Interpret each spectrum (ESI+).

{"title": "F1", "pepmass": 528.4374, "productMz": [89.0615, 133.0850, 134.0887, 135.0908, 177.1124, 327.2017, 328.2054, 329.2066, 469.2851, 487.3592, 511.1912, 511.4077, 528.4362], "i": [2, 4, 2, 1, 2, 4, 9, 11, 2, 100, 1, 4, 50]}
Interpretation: Tentative composition C27H60NO8+. What was isolated is the M+2 isotope of that ion. Observed at 124 s.

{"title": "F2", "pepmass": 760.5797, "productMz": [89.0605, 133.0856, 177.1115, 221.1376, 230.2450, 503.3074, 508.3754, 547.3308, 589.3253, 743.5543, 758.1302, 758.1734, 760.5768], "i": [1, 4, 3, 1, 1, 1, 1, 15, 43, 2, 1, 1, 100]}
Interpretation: Tentative composition C38H82NO13+. Observed at 127 s.

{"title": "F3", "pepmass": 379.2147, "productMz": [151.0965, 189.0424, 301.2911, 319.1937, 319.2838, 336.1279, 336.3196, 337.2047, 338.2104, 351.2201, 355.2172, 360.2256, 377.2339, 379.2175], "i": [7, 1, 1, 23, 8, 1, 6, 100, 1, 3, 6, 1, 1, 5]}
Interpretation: Losses from the precursor: C2H2O to 337.2047, C2H4O2 to 319.1937. Formula: undetermined. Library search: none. Observed at 114 s.

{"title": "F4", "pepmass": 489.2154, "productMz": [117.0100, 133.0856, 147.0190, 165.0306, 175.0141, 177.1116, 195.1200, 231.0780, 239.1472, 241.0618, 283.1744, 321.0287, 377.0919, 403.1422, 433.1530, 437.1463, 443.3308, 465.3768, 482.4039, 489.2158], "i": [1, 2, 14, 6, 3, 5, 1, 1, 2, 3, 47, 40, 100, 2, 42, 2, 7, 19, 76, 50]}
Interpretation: Tentative composition C23H39O7P2+. Another ion of the same compound would help confirm this. Observed at 129 s.
Assigned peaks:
  165.0306: C5H10O4P+
  177.1116: C8H17O4+
  321.0287: C11H15O7P2+
  377.0919: C15H23O7P2+
  433.1530: C19H31O7P2+
  489.2158: precursor

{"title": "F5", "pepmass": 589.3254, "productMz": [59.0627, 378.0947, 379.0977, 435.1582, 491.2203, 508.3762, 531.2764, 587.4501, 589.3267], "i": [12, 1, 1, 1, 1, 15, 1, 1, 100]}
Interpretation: Tentative composition C35H45N2O6+. Another ion of the same compound would help confirm this. Observed at 127 s.

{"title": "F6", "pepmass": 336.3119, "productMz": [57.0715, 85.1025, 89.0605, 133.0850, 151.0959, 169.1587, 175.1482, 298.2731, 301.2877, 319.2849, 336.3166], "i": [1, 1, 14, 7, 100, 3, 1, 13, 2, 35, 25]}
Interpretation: [M+NH4]+ of C18H38O4; probably Triethylene Glycol Monododecyl Ether, CCCCCCCCCCCCOCCOCCOCCO or a near isomer. Class: Organooxygen compounds. Observed at 114 s.
Assigned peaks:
  151.0959: C6H15O4+
  319.2849: C18H39O4+
Possible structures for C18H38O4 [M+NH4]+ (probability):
  Triethylene Glycol Monododecyl Ether, CCCCCCCCCCCCOCCOCCOCCO (0.79)
  2-[2-[2-(10-methylundecoxy)ethoxy]ethoxy]ethanol, CC(C)CCCCCCCCCOCCOCCOCCO (0.03)
  other (0.18)

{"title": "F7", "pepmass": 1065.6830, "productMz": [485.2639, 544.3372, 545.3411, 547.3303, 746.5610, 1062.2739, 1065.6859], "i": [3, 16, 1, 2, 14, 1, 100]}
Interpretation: The ion is C52H104N2NaO14P2+. Another ion of the same compound would help confirm this. Observed at 110 s.

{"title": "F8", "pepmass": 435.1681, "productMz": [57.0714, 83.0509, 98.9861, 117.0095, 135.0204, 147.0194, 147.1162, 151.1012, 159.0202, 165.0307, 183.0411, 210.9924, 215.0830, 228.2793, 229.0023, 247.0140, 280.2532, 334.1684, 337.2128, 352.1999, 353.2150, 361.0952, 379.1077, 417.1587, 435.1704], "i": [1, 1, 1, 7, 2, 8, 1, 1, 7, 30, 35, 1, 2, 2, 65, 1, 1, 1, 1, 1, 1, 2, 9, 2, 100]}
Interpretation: Likely formula C19H32O7P2 ([M+H]+, ion C19H33O7P2+). Observed at 116 s.
Assigned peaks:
  147.0194: C5H8O3P+
  159.0202: C6H8O3P+
  165.0307: C5H10O4P+
  229.0023: C5H11O6P2+
  379.1077: C15H25O7P2+
  435.1704: precursor
Possible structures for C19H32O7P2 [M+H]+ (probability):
  CC(C)(C)c1ccc(OP2OCC(CO)(COP(O)O)CO2)c(C(C)(C)C)c1 (in silico) (0.18)
  other (0.82)

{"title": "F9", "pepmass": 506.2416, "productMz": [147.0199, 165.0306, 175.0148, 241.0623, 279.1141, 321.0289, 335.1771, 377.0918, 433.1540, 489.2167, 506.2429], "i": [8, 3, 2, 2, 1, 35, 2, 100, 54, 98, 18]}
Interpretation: Likely formula C23H38O7P2 ([M+NH4]+, ion C23H42NO7P2+). Observed at 129 s.
Assigned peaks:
  147.0199: C5H8O3P+
  321.0289: C11H15O7P2+
  377.0918: C15H23O7P2+
  433.1540: C19H31O7P2+
  489.2167: C23H39O7P2+
  506.2429: precursor
Possible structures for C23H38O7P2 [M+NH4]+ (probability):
  CC(C)(C)c1cc(C(C)(C)C)c(OP2OCC3(CO2)COP(=O)(O)OC3)c(C(C)(C)C)c1 (in silico) (0.18)
  other (0.82)

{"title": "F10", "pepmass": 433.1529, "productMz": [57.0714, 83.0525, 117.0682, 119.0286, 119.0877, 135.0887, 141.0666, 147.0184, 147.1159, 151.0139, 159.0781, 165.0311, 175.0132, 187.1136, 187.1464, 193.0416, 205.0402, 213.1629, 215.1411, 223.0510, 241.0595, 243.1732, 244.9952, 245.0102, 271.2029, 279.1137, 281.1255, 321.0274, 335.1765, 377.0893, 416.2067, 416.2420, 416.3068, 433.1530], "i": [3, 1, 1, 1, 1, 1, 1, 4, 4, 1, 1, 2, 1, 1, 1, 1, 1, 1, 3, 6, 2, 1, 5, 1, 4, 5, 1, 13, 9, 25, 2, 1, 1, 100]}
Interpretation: Losses from the precursor: C4H8 to 377.0893, H3PO4 to 335.1765. Formula: undetermined. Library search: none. Observed at 128 s.

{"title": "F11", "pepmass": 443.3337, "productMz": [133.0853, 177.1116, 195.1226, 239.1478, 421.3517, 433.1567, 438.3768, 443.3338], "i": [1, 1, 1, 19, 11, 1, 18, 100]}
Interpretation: The ion is C23H48NaO6+. Another ion of the same compound would help confirm this. Observed at 128 s.

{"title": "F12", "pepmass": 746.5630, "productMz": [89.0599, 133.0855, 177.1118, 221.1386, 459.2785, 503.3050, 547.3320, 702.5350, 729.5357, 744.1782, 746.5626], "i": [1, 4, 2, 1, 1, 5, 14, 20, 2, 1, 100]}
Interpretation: Tentative composition C37H80NO13+. The call may need more than this one scan. Observed at 110 s.
Assigned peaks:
  89.0599: C4H9O2+
  133.0855: C6H13O3+
  177.1118: C8H17O4+
  221.1386: C10H21O5+
  503.3050: C22H47O12+
  547.3320: C24H51O13+
  729.5357: C37H77O13+
  746.5626: precursor
Possible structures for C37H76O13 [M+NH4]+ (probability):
  CCCCCCCCCCCCCOCCOCCOCCOCCOCCOCCOCCOCCOCCOCCOCCOCCO (0.20)
  other (0.80)

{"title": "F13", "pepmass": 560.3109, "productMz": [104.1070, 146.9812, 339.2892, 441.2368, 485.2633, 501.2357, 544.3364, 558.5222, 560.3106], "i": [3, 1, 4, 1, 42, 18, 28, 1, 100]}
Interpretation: Probably LPC 18:1, C26H52NO7P, as [M+K]+. A better scan would help confirm this. Observed at 112 s.
Assigned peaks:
  104.1070: C5H14NO+
  339.2892: C21H39O3+
  501.2357: C23H43KO7P+
  560.3106: precursor

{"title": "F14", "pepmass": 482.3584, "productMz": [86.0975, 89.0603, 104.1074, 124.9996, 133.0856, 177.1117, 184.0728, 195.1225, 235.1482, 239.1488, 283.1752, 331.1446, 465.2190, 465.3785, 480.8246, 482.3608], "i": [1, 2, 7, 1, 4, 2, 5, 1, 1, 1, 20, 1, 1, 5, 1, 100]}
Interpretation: Tentative composition C24H53NO6P+. Observed at 119 s.

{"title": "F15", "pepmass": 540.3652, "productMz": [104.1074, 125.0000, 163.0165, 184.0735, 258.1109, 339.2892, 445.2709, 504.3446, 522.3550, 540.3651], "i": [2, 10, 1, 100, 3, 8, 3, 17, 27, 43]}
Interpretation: Tentatively the lipid LPC 18:0;O (C26H54NO8P, [M+H]+). A better scan would help confirm this. Observed at 109 s.
Assigned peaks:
  125.0000: C2H6O4P+
  184.0735: C5H15NO4P+
  339.2892: C21H39O3+
  504.3446: C26H51NO6P+
  522.3550: C26H53NO7P+
  540.3651: precursor

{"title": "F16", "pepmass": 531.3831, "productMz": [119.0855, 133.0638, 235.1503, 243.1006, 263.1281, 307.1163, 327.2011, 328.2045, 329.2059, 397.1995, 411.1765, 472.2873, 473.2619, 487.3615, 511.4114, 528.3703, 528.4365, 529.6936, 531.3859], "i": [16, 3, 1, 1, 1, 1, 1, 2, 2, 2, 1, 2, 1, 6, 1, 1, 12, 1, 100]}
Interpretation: Tentative composition C27H56NaO8+. Another ion of the same compound would help confirm this. Observed at 124 s.

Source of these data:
Sample origin: Mus musculus
Sample metadata: treatment: maternal control diet plus BPA; time: 10 months; material: plasma
Study: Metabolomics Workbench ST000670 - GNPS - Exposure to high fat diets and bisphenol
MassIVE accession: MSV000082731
